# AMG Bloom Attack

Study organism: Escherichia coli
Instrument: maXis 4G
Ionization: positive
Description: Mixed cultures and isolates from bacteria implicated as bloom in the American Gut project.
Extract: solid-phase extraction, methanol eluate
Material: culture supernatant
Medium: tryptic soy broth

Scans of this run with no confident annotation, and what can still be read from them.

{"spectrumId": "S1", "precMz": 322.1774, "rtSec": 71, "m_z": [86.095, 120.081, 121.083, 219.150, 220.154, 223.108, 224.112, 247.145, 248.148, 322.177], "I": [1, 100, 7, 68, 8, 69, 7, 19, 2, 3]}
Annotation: [M+H]+ of C16H23N3O4; probably Val-Phe-Gly, CC(C)C(N)C(=O)NC(Cc1ccccc1)C(=O)NCC(=O)O or a near isomer. Class: Polypeptides. Confidence 0.79.
Peak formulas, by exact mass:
322.177: C16H24N3O4+ precursor
247.145: C14H19N2O2+
223.108: C11H15N2O3+
219.150: C13H19N2O+
120.081: C8H10N+
Structure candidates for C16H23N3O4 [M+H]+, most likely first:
Val-Phe-Gly, CC(C)C(N)C(=O)NC(Cc1ccccc1)C(=O)NCC(=O)O: 0.79
something else: 0.21

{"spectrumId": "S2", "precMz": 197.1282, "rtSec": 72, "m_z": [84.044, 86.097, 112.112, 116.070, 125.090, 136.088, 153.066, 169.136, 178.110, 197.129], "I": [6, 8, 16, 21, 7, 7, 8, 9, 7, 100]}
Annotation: Tentative composition C10H17N2O2+. A better scan would help confirm this. Confidence 0.85.
Peak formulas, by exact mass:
197.129: C10H17N2O2+ precursor
153.066: C7H9N2O2+
116.070: C5H10NO2+
112.112: C7H14N+
86.097: C5H12N+
84.044: C4H6NO+

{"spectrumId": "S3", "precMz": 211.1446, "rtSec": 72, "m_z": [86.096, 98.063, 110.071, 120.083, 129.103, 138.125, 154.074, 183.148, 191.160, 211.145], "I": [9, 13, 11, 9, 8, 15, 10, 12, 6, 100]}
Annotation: The ion is C11H19N2O2+. A better scan would help confirm this.

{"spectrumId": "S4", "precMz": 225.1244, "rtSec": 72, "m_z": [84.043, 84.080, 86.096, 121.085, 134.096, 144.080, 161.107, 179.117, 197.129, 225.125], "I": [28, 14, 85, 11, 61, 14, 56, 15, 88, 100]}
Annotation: Ion C11H17N2O3+, likely [M+H]+ of C11H16N2O3; structure open. Class: Carboxylic acids and derivatives. Confidence 0.78.
Peak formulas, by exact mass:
225.125: C11H17N2O3+ precursor
197.129: C10H17N2O2+
179.117: C10H15N2O+
161.107: C10H13N2+
144.080: C10H10N+
134.096: C9H12N+
121.085: C5H13O3+
86.096: C5H12N+
84.080: C5H10N+
84.043: C4H6NO+

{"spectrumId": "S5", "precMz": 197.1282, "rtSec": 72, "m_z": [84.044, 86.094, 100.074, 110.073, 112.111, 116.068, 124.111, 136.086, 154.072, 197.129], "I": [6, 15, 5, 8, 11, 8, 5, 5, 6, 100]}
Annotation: Tentative composition C10H17N2O2+. A better scan would help confirm this.

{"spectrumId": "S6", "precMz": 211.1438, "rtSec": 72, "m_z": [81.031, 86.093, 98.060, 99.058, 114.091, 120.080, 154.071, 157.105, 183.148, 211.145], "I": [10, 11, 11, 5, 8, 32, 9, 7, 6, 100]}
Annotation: Tentative composition C11H19N2O2+.

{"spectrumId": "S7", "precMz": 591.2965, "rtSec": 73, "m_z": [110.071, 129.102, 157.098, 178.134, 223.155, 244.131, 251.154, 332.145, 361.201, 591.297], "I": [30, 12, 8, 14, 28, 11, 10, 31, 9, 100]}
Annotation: Unknown.

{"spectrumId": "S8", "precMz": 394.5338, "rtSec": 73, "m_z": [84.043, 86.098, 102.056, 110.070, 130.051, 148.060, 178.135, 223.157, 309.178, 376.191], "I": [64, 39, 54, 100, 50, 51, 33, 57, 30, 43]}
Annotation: Small ions: 102.056 C4H8NO2+, 86.098 C5H12N+. Commonly read as 86.098 (leucine or isoleucine immonium), though other structures fit.

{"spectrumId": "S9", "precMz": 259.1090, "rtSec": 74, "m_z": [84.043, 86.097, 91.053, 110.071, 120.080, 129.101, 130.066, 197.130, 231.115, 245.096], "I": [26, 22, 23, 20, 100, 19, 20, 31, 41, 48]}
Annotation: Tentative composition C14H15N2O3+. Confidence 0.64.
Peak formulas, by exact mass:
130.066: C9H8N+
120.080: C8H10N+
91.053: C7H7+
84.043: C4H6NO+

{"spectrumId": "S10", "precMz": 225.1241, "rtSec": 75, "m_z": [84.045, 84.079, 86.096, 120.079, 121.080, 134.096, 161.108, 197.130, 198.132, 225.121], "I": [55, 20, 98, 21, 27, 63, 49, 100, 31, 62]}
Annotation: Tentative composition C11H17N2O3+. Confidence 0.74.
Peak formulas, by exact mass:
225.121: C11H17N2O3+ precursor
197.130: C10H17N2O2+
161.108: C10H13N2+
134.096: C9H12N+
120.079: C8H10N+
86.096: C5H12N+
84.079: C5H10N+
84.045: C4H6NO+
Structure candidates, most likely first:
Pyroglutamylleucine, CC(C)CC(NC(=O)C1CCC(=O)N1)C(=O)O as [M+H-H2O]+: 0.14
Cc1[nH]cnc1C1(C(=O)O)CCC(O)CC1 as [M+H]+: 0.04
something else: 0.82

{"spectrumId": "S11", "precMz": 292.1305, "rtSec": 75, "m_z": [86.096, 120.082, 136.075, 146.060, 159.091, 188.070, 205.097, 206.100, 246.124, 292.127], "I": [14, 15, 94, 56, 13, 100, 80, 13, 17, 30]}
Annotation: [M+H]+ of C14H17N3O4; probably NC(CO)C(=O)NC(Cc1c[nH]c2ccccc12)C(=O)O or a near isomer. Class: Carboxylic acids and derivatives. Confidence 0.73.
Peak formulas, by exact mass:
292.127: C14H18N3O4+ precursor
246.124: C13H16N3O2+
205.097: C11H13N2O2+
188.070: C11H10NO2+
159.091: C10H11N2+
146.060: C9H8NO+
136.075: C8H10NO+
86.096: C5H12N+
Structure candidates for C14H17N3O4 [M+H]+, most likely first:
NC(CO)C(=O)NC(Cc1c[nH]c2ccccc12)C(=O)O: 0.73
NC(COC(=O)C(N)Cc1c[nH]c2ccccc12)C(=O)O: 0.04
something else: 0.23

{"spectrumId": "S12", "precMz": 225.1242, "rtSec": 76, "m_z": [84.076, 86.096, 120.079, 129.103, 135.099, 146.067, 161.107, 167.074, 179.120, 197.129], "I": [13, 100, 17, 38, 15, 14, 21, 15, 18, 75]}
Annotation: Tentative composition C11H17N2O3+. Confidence 0.73.
Peak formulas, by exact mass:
197.129: C10H17N2O2+
161.107: C10H13N2+
129.103: C6H13N2O+
120.079: C8H10N+
86.096: C5H12N+

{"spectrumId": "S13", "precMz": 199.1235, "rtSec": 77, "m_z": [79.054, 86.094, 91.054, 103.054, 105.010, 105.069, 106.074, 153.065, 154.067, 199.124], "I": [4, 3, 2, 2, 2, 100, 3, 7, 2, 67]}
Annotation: The ion is C13H15N2+. A better scan would help confirm this. Confidence 0.97.
Peak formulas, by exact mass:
199.124: C13H15N2+ precursor
105.069: C8H9+
79.054: C6H7+
Structure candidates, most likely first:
1-[(3-methylphenyl)methyl]pyridin-1-ium-2-amine, Cc1cccc(C[n+]2ccccc2N)c1 as [M]+: 0.40
1-[(3-methylphenyl)methyl]pyridin-4-imine, Cc1cccc(Cn2ccc(=N)cc2)c1 as [M+H]+: 0.11
1-[(2-methylphenyl)methyl]pyridin-4-imine, Cc1ccccc1Cn1ccc(=N)cc1 as [M+H]+: 0.07
something else: 0.42

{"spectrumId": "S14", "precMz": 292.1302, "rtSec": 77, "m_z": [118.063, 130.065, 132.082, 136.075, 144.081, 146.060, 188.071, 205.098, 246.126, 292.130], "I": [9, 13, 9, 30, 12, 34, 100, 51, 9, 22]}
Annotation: [M+H]+ of C14H17N3O4; probably NC(CO)C(=O)NC(Cc1c[nH]c2ccccc12)C(=O)O or a near isomer. Class: Carboxylic acids and derivatives. Confidence 0.74.
Peak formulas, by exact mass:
292.130: C14H18N3O4+ precursor
205.098: C11H13N2O2+
188.071: C11H10NO2+
146.060: C9H8NO+
144.081: C10H10N+
136.075: C8H10NO+
132.082: C9H10N+
130.065: C9H8N+
Structure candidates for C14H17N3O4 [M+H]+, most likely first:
NC(CO)C(=O)NC(Cc1c[nH]c2ccccc12)C(=O)O: 0.74
NC(COC(=O)C(N)Cc1c[nH]c2ccccc12)C(=O)O: 0.04
something else: 0.22

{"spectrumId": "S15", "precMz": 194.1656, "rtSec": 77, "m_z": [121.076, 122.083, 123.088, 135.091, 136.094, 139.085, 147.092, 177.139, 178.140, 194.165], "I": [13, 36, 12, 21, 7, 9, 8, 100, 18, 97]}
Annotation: Ion C11H20N3+, likely [M+H]+ of C11H19N3; structure open. A better scan would help confirm this. Confidence 0.87.
Peak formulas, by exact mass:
194.165: C11H20N3+ precursor
177.139: C11H17N2+
135.091: C8H11N2+
121.076: C7H9N2+

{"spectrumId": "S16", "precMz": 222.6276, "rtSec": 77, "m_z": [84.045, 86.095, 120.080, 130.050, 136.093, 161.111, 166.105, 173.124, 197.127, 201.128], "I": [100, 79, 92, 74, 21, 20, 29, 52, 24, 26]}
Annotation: Unknown.

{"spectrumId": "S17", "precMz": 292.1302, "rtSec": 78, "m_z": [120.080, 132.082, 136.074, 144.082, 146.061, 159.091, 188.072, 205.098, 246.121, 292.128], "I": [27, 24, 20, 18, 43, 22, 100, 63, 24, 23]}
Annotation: [M+H]+ of C14H17N3O4; probably NC(CO)C(=O)NC(Cc1c[nH]c2ccccc12)C(=O)O or a near isomer. Class: Carboxylic acids and derivatives. Confidence 0.72.
Peak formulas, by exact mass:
292.128: C14H18N3O4+ precursor
205.098: C11H13N2O2+
188.072: C11H10NO2+
159.091: C10H11N2+
146.061: C9H8NO+
144.082: C10H10N+
136.074: C8H10NO+
132.082: C9H10N+
120.080: C8H10N+
Structure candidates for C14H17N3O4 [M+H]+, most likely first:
NC(CO)C(=O)NC(Cc1c[nH]c2ccccc12)C(=O)O: 0.72
NC(COC(=O)C(N)Cc1c[nH]c2ccccc12)C(=O)O: 0.04
something else: 0.24

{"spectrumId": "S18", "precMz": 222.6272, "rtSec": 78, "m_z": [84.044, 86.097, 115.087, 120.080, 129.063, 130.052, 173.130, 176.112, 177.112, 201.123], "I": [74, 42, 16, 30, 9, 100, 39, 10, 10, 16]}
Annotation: No confident match or formula.

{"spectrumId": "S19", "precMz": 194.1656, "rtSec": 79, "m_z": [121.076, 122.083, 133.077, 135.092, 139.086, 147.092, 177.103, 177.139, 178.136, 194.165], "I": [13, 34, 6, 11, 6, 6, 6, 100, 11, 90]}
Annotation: Ion C11H20N3+, likely [M+H]+ of C11H19N3; structure open. A better scan would help confirm this. Confidence 0.87.
Peak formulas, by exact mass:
194.165: C11H20N3+ precursor
177.139: C11H17N2+
135.092: C8H11N2+
121.076: C7H9N2+

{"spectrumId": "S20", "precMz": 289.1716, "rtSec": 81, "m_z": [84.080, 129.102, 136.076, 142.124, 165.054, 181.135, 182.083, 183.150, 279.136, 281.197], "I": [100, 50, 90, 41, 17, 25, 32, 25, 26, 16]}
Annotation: Small ions: 84.080 C5H10N+. Commonly read as 84.080 (lysine or pipecolate immonium), though other structures fit.

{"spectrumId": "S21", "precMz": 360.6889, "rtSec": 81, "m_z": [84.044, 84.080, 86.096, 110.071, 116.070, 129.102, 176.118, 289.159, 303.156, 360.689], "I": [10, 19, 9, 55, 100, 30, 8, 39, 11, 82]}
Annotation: Small ions: 116.070 C5H10NO2+, 86.096 C5H12N+, 84.080 C5H10N+. Commonly read as 84.080 (lysine or pipecolate immonium), though other structures fit.

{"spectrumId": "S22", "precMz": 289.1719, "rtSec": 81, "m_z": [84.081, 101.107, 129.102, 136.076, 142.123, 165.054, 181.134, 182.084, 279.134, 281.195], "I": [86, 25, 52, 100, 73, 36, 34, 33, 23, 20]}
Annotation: Small ions: 101.107 C5H13N2+, 84.081 C5H10N+. Commonly read as 84.081 (lysine or pipecolate immonium), though other structures fit.

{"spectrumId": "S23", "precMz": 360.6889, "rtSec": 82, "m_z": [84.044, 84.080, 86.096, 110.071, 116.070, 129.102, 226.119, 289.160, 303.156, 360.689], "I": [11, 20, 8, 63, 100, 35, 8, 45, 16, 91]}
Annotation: Small ions: 116.070 C5H10NO2+, 86.096 C5H12N+, 84.080 C5H10N+. Commonly read as 84.080 (lysine or pipecolate immonium), though other structures fit.

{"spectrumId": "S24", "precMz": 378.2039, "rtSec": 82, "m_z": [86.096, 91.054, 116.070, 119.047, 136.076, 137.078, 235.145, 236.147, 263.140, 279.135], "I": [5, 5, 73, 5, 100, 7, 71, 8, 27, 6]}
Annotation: [M+H]+ of C19H27N3O5; a weak lead is Tyr-Val-Pro, CC(C)C(NC(=O)C(N)Cc1ccc(O)cc1)C(=O)N1CCCC1C(=O)O or something close to it. Confidence 0.52.
Peak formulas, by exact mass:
279.135: C14H19N2O4+
263.140: C14H19N2O3+
136.076: C8H10NO+
119.047: C3H7N2O3+
116.070: C5H10NO2+
91.054: C7H7+
86.096: C5H12N+
Structure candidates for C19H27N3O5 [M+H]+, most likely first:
Val-Tyr-Pro, CC(C)C(N)C(=O)NC(Cc1ccc(O)cc1)C(=O)N1CCCC1C(=O)O: 0.27
Tyr-Val-Pro, CC(C)C(NC(=O)C(N)Cc1ccc(O)cc1)C(=O)N1CCCC1C(=O)O: 0.20
something else: 0.53

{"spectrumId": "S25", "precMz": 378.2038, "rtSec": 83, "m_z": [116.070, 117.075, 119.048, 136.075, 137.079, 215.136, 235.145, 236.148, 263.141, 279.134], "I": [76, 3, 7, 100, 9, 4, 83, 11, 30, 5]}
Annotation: [M+H]+ of C19H27N3O5; a weak lead is Tyr-Val-Pro, CC(C)C(NC(=O)C(N)Cc1ccc(O)cc1)C(=O)N1CCCC1C(=O)O or something close to it. Class: Carboxylic acids and derivatives. Confidence 0.52.
Peak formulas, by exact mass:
279.134: C14H19N2O4+
263.141: C14H19N2O3+
235.145: C13H19N2O2+
136.075: C8H10NO+
119.048: C8H7O+
116.070: C5H10NO2+
Structure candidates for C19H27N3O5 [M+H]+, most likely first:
Val-Tyr-Pro, CC(C)C(N)C(=O)NC(Cc1ccc(O)cc1)C(=O)N1CCCC1C(=O)O: 0.27
Tyr-Val-Pro, CC(C)C(NC(=O)C(N)Cc1ccc(O)cc1)C(=O)N1CCCC1C(=O)O: 0.20
something else: 0.53

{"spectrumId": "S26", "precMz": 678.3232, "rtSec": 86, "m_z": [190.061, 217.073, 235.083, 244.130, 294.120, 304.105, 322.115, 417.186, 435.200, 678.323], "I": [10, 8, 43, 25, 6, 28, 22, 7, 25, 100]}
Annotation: Tentative composition C29H44N9O10+. Confidence 0.84.
Peak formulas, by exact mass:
678.323: C29H44N9O10+ precursor
190.061: C9H8N3O2+

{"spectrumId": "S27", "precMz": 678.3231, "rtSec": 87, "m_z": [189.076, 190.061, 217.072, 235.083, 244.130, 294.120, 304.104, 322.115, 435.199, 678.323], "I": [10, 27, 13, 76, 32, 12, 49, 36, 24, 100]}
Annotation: Tentative composition C29H44N9O10+. Confidence 0.84.
Peak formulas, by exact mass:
678.323: C29H44N9O10+ precursor
190.061: C9H8N3O2+

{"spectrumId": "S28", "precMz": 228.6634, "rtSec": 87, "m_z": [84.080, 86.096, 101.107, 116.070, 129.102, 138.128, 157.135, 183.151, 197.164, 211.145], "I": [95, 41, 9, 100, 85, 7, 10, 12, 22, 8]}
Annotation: Not annotated.

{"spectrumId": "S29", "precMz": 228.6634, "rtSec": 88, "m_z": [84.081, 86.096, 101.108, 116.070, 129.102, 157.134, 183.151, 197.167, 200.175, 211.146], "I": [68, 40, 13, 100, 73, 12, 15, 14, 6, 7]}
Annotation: No annotation.

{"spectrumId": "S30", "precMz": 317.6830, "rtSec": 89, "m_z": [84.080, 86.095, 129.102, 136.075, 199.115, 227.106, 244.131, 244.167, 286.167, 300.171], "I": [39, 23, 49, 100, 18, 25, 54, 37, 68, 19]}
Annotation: Small ions: 86.095 C5H12N+, 84.080 C5H10N+. Commonly read as 86.095 (leucine or isoleucine immonium), 84.080 (lysine or pipecolate immonium), though other structures fit.
